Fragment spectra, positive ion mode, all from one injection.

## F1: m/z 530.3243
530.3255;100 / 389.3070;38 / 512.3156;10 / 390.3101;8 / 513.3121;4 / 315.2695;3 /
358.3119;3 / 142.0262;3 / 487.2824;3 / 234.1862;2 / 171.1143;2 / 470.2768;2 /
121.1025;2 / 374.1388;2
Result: Likely the lipid LPE 22:4 (C27H48NO7P, [M+H]+). Retention 7.9 min.
Assigned peaks: 142.0262: C2H9NO4P+ | 234.1862: C15H24NO+ | 315.2695: C22H35O+ | 358.3119: C24H40NO+ | 374.1388: C16H25NO7P+ | 389.3070: C25H41O3+ | 487.2824: C25H44O7P+ loss of C2H5N | 512.3156: C27H47NO6P+ loss of H2O | 530.3255: precursor

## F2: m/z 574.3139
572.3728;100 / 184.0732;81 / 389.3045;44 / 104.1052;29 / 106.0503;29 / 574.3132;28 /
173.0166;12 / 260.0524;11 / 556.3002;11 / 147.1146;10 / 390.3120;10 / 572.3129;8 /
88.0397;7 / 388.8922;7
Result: Composition C28H49NO9P+; not identified further. Retention 7.9 min.
Assigned peaks: 88.0397: C3H6NO2+ | 106.0503: C3H8NO3+ | 184.0732: C5H15NO4P+ | 260.0524: C6H15NO8P+ | 389.3045: C25H41O3+ | 390.3120: C21H45NO3P+ | 556.3002: C28H47NO8P+ loss of H2O | 574.3132: precursor

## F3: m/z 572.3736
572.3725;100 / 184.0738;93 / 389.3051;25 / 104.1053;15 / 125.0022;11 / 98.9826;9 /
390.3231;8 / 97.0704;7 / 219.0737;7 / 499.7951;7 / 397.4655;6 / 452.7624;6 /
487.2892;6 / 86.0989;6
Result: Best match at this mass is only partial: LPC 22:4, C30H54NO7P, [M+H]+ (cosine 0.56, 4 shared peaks). Retention 7.9 min.

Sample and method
Mass spectrometer: maXis
Run type: pooled QC
Study: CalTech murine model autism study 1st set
